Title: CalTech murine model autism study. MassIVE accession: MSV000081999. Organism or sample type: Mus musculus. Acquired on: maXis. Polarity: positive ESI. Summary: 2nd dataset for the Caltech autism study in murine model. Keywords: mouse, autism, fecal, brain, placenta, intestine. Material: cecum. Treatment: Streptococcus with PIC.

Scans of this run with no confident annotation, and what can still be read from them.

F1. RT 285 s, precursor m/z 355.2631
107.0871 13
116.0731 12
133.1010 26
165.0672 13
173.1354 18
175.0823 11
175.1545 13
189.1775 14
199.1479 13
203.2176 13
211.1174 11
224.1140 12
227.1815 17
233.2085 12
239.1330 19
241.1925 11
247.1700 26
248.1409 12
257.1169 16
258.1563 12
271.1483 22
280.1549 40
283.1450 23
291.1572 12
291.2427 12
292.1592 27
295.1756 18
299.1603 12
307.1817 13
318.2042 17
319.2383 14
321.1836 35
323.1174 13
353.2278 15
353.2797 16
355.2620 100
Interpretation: Tentative composition C24H35O2+. May be an in-source fragment. Much of the strong signal is not assigned to this ion.

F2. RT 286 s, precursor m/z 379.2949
81.0698 2 C6H9+
109.1007 2 C8H13+
123.1182 2
129.0710 2
131.0864 2 C10H11+
133.0998 2
135.0810 2
147.0806 3 C10H11O+
149.0960 2
151.0763 4 C9H11O2+
157.1013 2 C12H13+
161.0629 2
161.0945 2
161.1301 2
163.0749 5 C10H11O2+
165.0906 2 C10H13O2+
171.1178 3 C13H15+
175.0765 5 C11H11O2+
175.1128 2
185.0978 2
189.0943 2
203.1069 4 C13H15O2+
218.1199 2
227.1775 3
245.1923 4
247.2111 2
255.1762 3
273.1843 7
290.2170 3
293.1398 6
344.2583 17 C22H34NO2+ (H2O + NH3 lost)
345.2617 4
361.2842 46 C22H37N2O2+ (H2O lost)
362.2852 9
363.2961 2
379.2952 100 C22H39N2O3+ precursor
Interpretation: C22H39N2O3+; most likely C22H38N2O3 as [M+H]+. No structure assigned.

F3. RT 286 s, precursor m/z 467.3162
95.0861 5 C7H11+
119.0859 5 C9H11+
121.1019 4 C9H13+
123.1170 3 C9H15+
131.0841 4
135.1181 4 C10H15+
145.1008 4 C11H13+
147.1177 4 C11H15+
149.1332 15 C11H17+
159.1175 14 C12H15+
160.1210 4
161.1315 4 C12H17+
171.1176 4 C13H15+
173.1316 7 C13H17+
175.1511 5
187.1476 4 C14H19+
189.1644 4 C14H21+
191.1779 5 C14H23+
201.1644 4 C15H21+
203.1808 3 C15H23+
215.1804 15 C16H23+
217.1966 3 C16H25+
219.1417 5
251.1767 3
265.1398 4
357.2052 3 C22H29O4+
393.2796 3 C27H37O2+ (C3H6O2 lost)
411.2916 6 C27H39O3+ (C3H4O lost)
412.2977 4
421.3133 8 C29H41O2+ (CH2O2 lost)
429.3035 12 C27H41O4+ (C3H2 lost)
447.3090 5
449.3011 3
464.3890 5
465.3374 4
467.3143 100 C30H43O4+ precursor
Interpretation: Tentative composition C30H43O4+. This ion alone may not settle the call.

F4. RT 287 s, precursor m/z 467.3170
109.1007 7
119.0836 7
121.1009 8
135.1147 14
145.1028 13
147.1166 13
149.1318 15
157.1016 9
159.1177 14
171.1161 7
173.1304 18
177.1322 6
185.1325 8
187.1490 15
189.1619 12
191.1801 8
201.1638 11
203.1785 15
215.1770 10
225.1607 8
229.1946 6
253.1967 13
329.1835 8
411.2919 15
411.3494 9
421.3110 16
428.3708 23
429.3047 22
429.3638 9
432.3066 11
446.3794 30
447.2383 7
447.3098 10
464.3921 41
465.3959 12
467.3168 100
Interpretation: Tentative composition C30H43O4+. A better scan would help confirm this.

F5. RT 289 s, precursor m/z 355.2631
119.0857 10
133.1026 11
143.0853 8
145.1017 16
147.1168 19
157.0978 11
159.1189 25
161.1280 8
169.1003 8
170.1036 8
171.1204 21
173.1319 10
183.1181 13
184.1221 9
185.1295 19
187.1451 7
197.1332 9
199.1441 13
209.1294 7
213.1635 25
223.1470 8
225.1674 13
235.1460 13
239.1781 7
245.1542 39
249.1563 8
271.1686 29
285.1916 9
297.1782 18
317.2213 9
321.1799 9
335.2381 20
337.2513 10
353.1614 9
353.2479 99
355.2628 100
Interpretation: Composition C24H35O2+; not identified further.

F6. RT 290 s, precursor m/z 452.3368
114.0555 5 C5H8NO2+
119.0865 5 C9H11+
132.0657 29 C5H10NO3+
133.1041 4
143.0853 5 C11H11+
144.1018 8 C7H14NO2+
149.1361 4
159.1140 9
160.0981 7 C7H14NO3+
161.1312 8 C12H17+
171.1176 5 C13H15+
173.1348 6
185.1354 5
186.1357 4
187.1475 5 C14H19+
199.1467 10 C15H19+
227.1477 5
227.1790 6 C17H23+
241.1971 4 C18H25+
255.2110 30
257.2218 8
273.2238 5
295.2440 12
319.2379 5
337.2503 16 C24H33O+
338.2528 7
398.3018 28
399.3181 8
407.3306 4
416.3141 45 C26H42NO3+ (2 H2O lost)
417.3210 16
434.3286 53 C26H44NO4+ (H2O lost)
435.3271 11
450.2806 15
450.3303 4
452.3372 100
Interpretation: Tentative composition C26H46NO5+. A better scan would help confirm this.

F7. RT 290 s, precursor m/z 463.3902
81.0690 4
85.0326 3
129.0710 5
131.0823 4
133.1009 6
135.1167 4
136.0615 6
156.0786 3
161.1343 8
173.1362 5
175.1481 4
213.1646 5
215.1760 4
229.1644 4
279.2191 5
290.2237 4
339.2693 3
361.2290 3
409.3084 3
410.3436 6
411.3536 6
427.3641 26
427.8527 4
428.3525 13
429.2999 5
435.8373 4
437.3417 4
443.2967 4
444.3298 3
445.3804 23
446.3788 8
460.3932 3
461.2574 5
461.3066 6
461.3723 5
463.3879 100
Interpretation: Composition C28H51N2O3+; not identified further.

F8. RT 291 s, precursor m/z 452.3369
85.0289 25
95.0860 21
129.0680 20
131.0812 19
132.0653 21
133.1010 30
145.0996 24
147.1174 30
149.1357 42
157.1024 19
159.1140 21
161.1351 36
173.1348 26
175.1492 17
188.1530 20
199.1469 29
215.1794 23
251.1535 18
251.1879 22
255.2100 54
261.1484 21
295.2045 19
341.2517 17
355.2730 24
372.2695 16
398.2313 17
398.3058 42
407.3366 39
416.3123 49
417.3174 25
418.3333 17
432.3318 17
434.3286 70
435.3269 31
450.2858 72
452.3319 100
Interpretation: Losses from the precursor: H2O to 434.3286, HF to 432.3318, 3 H2O to 398.3058. Low-mass fragments fit 157.1024 C12H13+, 147.1174 C11H15+, 133.1010 C10H13+, 132.0653 C5H10NO3+, 95.0860 C7H11+, 85.0289 C4H5O2+. No formula scored well. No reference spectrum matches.

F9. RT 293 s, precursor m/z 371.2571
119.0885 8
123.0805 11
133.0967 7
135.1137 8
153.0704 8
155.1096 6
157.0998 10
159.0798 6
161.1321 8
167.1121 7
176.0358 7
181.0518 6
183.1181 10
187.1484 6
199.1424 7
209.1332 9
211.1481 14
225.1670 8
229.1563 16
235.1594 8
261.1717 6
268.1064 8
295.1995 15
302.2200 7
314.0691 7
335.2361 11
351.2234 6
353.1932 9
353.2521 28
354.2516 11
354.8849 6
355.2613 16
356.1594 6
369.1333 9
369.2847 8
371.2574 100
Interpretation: Composition C24H35O3+; not identified further.

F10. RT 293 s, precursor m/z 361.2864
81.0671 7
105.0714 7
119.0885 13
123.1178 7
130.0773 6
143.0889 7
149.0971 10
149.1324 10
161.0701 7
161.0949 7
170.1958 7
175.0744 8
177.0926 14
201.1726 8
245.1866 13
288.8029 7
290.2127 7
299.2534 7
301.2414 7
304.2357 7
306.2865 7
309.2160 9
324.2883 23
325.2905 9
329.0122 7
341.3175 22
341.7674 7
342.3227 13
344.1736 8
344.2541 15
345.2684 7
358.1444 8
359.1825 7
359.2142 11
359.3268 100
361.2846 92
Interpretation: Tentative composition C22H37N2O2+. This ion alone may not settle the call. Much of the strong signal is not assigned to this ion.

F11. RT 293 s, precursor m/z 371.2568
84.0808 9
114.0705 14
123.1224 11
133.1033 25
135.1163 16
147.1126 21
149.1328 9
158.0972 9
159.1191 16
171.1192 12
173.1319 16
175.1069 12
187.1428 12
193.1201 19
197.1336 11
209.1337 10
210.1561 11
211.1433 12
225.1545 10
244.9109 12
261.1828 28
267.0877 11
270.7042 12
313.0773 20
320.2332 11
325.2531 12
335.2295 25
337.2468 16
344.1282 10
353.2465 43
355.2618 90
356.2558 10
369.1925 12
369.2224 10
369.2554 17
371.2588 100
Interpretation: Losses from the precursor: H2O to 353.2465, CH2O2 to 325.2531. Low-mass fragments fit 158.0972 C11H12N+, 149.1328 C11H17+, 84.0808 C5H10N+. Candidate ion formulas, none certain: C19H35N2O5+ 0.22. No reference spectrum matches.

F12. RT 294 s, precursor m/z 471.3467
119.0862 17 C9H11+
121.0998 16
133.0916 9
145.1003 9 C11H13+
147.1185 11
157.1016 9 C12H13+
159.1186 19
161.1320 17 C12H17+
171.1183 9
173.1328 20 C13H17+
175.1491 16 C13H19+
177.1635 100 C13H21+
187.1465 16
189.1634 17 C14H21+
191.1823 13
199.1508 14
201.1632 13 C15H21+
203.1786 24 C15H23+
207.1732 11 C14H23O+
213.1681 9
233.1543 11 C15H21O2+
245.1534 11 C16H21O2+
425.3040 11 C28H41O3+ (C2H6O lost)
429.2622 18
430.2655 9
431.2779 14
435.3358 12
443.8400 14
451.3210 10
453.3058 12
453.3420 12
455.3534 11
457.3324 40 C29H45O4+ (CH2 lost)
457.3731 11
469.3310 18
471.3401 22
Interpretation: C30H47O4+; most likely C30H46O4 as [M+H]+. No structure assigned.
Candidates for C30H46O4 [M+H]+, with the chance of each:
enoxolone, CC1(C(=O)O)CCC2(C)CCC3(C)C(=CC(=O)C4C5(C)CCC(O)C(C)(C)C5CCC43C)C2C1: 0.16
Macedonic acid, CC12CCC3(C)C(=C1CC(C)(C(=O)O)C(O)C2)C=CC1C2(C)CCC(O)C(C)(C)C2CCC13C: 0.06
CC(=O)C(C)CCC1(C(=O)O)C=C2C=CC3C4(C)CCC(O)C(C)(C)C4CCC3(C)C2(C)CC1: 0.03
CC1(C)CC2=C3C=CC4C5(C)CCC(O)C(C)(C)C5CCC4(C)C3(C)CCC2(C(=O)O)CC1O: 0.03
not listed: 0.72

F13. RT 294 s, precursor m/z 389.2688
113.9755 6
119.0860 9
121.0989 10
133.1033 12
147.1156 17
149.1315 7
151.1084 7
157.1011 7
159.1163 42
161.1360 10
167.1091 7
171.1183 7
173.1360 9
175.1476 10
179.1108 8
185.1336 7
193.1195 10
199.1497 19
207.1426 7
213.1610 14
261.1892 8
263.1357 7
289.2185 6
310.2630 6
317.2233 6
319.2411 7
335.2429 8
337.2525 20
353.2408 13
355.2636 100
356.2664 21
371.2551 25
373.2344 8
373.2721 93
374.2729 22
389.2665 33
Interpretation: Composition C24H37O4+; not identified further.

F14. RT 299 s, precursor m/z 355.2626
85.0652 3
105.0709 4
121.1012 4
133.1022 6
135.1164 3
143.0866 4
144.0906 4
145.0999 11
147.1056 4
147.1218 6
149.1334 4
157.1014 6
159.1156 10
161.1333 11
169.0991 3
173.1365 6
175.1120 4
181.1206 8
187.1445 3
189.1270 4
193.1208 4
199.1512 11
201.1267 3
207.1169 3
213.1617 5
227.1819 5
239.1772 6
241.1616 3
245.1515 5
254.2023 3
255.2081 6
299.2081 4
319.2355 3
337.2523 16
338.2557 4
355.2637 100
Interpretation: Composition C24H35O2+; not identified further.

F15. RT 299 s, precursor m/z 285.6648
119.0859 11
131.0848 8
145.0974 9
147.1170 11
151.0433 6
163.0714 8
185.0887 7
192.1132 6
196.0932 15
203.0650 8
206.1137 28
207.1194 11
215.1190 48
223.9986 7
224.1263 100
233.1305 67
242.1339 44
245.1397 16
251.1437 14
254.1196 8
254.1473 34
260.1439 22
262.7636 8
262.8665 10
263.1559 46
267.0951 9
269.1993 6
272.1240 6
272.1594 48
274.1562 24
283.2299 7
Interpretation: No formula scored well. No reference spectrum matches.

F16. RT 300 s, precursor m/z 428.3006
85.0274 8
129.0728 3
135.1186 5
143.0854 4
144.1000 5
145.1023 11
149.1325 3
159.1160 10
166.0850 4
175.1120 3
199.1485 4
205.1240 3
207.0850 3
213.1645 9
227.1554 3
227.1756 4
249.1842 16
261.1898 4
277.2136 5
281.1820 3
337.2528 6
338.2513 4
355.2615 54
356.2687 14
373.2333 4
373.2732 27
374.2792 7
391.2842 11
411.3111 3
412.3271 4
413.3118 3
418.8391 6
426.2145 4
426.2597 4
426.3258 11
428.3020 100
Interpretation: Low-mass fragments fit 149.1325 C11H17+, 145.1023 C11H13+, 143.0854 C11H11+. No formula scored well. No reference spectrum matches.
